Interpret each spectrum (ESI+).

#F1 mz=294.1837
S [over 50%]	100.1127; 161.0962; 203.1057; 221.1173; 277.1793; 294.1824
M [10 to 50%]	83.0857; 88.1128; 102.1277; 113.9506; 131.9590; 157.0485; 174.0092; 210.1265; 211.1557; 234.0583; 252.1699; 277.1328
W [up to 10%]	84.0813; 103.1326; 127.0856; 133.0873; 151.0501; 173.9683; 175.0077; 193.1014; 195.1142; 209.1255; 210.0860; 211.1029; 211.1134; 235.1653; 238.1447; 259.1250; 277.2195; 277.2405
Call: Low-mass fragments fit 102.1277 C6H16N+, 100.1127 C6H14N+, 88.1128 C5H14N+, 84.0813 C5H10N+, 83.0857 C6H11+. No confident formula. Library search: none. Eluted at 758 s.

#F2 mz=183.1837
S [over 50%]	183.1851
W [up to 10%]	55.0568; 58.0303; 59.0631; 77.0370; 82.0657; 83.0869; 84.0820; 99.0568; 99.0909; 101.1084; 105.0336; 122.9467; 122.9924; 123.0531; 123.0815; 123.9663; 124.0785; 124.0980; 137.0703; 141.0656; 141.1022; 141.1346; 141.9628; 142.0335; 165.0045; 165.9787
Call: Likely formula C11H22N2 ([M+H]+, ion C11H23N2+). Eluted at 1027 s.

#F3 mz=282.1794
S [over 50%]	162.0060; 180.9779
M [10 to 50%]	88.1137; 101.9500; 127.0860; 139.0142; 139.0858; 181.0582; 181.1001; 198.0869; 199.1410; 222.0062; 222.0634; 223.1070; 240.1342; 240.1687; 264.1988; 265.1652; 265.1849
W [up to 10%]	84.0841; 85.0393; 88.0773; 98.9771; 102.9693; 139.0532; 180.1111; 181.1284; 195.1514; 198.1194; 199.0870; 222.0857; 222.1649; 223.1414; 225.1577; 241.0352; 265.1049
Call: Mass differences fit C2H2O to 240.1687, C3H9N to 223.1070. Low-mass fragments fit 85.0393 C3H5N2O+. No confident formula. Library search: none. Eluted at 879 s.

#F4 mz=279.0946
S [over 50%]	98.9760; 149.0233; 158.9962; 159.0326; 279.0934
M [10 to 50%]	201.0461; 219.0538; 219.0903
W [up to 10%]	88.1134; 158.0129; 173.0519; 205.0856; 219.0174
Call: Composition C18H16OP+; not identified further. Some main peaks are unassigned, so the spectrum may be mixed. Eluted at 1024 s.

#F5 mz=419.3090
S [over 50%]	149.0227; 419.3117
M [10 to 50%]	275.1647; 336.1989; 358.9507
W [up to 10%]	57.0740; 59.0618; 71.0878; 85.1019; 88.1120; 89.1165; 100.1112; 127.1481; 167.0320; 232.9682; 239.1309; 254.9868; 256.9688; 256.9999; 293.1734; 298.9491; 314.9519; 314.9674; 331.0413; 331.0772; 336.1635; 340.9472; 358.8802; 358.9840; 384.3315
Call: Low-mass fragments fit 127.1481 C9H19+, 88.1120 C5H14N+, 85.1019 C6H13+. No confident formula. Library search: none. Eluted at 1039 s.

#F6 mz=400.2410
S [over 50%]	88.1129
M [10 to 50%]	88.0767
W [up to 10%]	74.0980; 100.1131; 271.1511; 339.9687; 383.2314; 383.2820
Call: Low-mass fragments fit 88.1129 C5H14N+, 88.0767 C4H10NO+. Formula candidates: C23H34N3OS+ 0.11. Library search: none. Eluted at 966 s.

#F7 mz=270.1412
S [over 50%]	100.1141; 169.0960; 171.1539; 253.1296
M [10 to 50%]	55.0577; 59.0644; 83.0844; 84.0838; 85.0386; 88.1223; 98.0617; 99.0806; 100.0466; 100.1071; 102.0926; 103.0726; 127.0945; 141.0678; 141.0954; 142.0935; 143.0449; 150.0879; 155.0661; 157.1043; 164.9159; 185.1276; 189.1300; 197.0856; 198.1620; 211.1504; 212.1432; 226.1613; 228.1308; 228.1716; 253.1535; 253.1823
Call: Mass differences fit C2H2O to 228.1308. Low-mass fragments fit 85.0386 C3H5N2O+, 83.0844 C6H11+. No confident formula. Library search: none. Eluted at 1076 s.

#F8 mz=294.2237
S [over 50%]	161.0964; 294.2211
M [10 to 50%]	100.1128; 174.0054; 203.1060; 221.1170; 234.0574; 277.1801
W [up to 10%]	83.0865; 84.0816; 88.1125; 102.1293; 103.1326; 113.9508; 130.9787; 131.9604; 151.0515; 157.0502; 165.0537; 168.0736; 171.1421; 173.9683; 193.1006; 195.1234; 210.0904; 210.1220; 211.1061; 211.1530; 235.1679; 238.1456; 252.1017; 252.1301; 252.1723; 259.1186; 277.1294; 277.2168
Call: Low-mass fragments fit 100.1128 C6H14N+, 88.1125 C5H14N+, 84.0816 C5H10N+, 83.0865 C6H11+. No confident formula. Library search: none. Eluted at 1030 s.

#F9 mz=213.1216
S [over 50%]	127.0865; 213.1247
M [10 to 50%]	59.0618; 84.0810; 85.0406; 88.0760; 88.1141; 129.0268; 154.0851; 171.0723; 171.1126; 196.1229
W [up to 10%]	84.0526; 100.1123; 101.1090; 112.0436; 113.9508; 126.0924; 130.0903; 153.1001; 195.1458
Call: Low-mass fragments fit 100.1123 C6H14N+, 88.0760 C4H10NO+, 84.0810 C5H10N+. No confident formula. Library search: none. Eluted at 1094 s.

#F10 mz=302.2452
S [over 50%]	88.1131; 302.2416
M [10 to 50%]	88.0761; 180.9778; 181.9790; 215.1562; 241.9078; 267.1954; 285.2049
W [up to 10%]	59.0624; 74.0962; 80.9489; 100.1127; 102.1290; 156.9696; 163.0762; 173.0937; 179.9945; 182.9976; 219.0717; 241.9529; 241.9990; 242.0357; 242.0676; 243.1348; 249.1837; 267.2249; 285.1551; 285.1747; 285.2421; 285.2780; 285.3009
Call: Low-mass fragments fit 100.1127 C6H14N+, 88.1131 C5H14N+, 88.0761 C4H10NO+. No confident formula. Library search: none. Eluted at 972 s.

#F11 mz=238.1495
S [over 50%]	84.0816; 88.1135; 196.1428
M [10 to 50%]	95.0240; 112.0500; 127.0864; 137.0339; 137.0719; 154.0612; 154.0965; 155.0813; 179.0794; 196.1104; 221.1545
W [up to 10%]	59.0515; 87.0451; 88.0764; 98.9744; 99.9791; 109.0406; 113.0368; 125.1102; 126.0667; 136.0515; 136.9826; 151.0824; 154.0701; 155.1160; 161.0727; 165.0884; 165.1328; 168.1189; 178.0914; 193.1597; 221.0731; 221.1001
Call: Low-mass fragments fit 88.0764 C4H10NO+. No confident formula. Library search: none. Eluted at 871 s.

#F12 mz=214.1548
S [over 50%]	197.1279 [C10H17N2O2+]; 214.1548 [C10H20N3O2+ (precursor)]
M [10 to 50%]	85.0403 [C3H5N2O+]; 113.0347 [C4H5N2O2+]; 113.9509; 127.0868 [C6H11N2O+]; 154.9761; 155.0818 [C7H11N2O2+]; 172.9877
W [up to 10%]	59.0636; 69.9623; 84.0816 [C5H10N+]; 88.1119 [C5H14N+]; 101.1068 [C5H13N2+]; 112.9678; 127.0352; 128.0884; 130.1020; 130.9770; 131.0829; 153.9899; 172.1062; 172.1431 [C8H18N3O+]; 197.0949
Call: Likely formula C10H19N3O2 ([M+H]+, ion C10H20N3O2+). Estimated probability 0.83. Eluted at 885 s.

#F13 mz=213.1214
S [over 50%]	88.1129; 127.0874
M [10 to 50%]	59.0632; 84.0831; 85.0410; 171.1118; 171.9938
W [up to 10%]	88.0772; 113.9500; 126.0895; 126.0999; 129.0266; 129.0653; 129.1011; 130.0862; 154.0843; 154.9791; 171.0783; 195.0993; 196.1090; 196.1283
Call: Mass differences fit C2H2O to 171.1118. Low-mass fragments fit 129.0653 C5H9N2O2+, 88.1129 C5H14N+. No confident formula. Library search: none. Eluted at 1007 s.

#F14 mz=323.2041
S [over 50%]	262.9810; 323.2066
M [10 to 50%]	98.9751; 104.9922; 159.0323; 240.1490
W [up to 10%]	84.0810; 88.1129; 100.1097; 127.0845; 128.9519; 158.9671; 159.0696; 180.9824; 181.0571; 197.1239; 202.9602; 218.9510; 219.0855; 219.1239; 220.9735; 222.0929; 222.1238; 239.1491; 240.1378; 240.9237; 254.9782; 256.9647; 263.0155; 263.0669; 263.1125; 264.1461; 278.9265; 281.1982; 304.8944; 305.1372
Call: Low-mass fragments fit 88.1129 C5H14N+, 84.0810 C5H10N+. No confident formula. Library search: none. Eluted at 908 s.

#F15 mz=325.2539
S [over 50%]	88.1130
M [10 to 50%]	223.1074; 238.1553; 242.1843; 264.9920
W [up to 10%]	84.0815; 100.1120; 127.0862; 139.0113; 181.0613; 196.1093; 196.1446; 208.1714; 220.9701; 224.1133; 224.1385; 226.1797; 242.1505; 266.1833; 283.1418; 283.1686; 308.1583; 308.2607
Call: Low-mass fragments fit 88.1130 C5H14N+, 84.0815 C5H10N+. No confident formula. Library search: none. Eluted at 839 s.

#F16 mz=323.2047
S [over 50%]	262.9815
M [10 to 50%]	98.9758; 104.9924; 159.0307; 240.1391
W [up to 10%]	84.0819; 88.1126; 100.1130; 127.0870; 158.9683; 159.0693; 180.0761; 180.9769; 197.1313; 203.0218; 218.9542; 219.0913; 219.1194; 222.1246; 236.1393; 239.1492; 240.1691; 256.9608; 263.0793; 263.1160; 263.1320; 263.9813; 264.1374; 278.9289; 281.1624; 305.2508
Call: Low-mass fragments fit 100.1130 C6H14N+, 88.1126 C5H14N+. No confident formula. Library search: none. Eluted at 995 s.

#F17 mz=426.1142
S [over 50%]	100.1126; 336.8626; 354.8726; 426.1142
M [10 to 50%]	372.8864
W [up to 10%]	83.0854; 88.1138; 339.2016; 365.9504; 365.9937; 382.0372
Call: Low-mass fragments fit 100.1126 C6H14N+, 83.0854 C6H11+. No confident formula. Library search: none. Eluted at 970 s.

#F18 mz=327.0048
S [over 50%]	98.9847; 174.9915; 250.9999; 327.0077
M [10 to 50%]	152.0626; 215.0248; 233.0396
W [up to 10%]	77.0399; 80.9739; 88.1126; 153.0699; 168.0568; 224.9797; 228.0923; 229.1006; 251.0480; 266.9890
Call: Best ion formula, uncertain: C9H19Cl3O4P+. Eluted at 810 s.

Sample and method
Organism or sample type: Homo sapiens
Treatment: rest
Method: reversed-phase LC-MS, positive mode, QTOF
Material: plasma
Clinical group: scleroderma, low risk of PAH
Dataset: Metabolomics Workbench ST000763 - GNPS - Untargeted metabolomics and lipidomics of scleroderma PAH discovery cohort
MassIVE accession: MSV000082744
